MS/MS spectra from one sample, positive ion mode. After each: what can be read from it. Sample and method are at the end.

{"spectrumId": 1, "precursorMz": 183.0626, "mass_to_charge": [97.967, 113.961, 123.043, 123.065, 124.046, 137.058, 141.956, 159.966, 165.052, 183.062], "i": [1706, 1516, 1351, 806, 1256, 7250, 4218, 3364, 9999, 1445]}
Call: Ion formula probably C7H12NaO4+. This ion alone may not settle the call. tR 1.7 min.
Peak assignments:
m/z 123.065 C4H11O4+ (C3HNa lost)
m/z 137.058 C6H10NaO2+ (CH2O2 lost)
m/z 165.052 C7H10NaO3+ (H2O lost)
m/z 183.062 C7H12NaO4+ (precursor)

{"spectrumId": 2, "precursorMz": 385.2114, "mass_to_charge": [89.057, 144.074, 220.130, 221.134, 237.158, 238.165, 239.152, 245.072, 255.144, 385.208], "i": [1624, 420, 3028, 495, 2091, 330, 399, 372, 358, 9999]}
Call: Neutral losses: C6H10O4 to 239.152. No formula scored well. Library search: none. tR 3.1 min.

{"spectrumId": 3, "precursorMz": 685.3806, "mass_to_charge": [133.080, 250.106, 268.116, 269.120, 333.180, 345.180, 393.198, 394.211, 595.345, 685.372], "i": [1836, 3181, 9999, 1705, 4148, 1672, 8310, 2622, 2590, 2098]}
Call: Ranked ion formulas (unconfirmed): C36H53N4O9+ (score 0.11, explains 91%). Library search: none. tR 4.0 min.

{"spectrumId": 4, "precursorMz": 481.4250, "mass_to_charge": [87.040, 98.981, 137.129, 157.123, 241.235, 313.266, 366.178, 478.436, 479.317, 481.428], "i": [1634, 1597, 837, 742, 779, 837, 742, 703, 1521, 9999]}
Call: Ion formula probably C30H57O4+. This ion alone may not settle the call. tR 8.9 min.

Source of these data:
Organism or sample type: Homo sapiens
Instrument: maXis
Preparation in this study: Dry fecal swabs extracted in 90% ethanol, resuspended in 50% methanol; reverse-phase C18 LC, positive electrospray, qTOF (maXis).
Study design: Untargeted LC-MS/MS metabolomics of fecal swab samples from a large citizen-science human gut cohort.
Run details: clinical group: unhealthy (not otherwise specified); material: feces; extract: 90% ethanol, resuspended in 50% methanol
Study: AmericanGut3K dataset
Tags: Fecal
MassIVE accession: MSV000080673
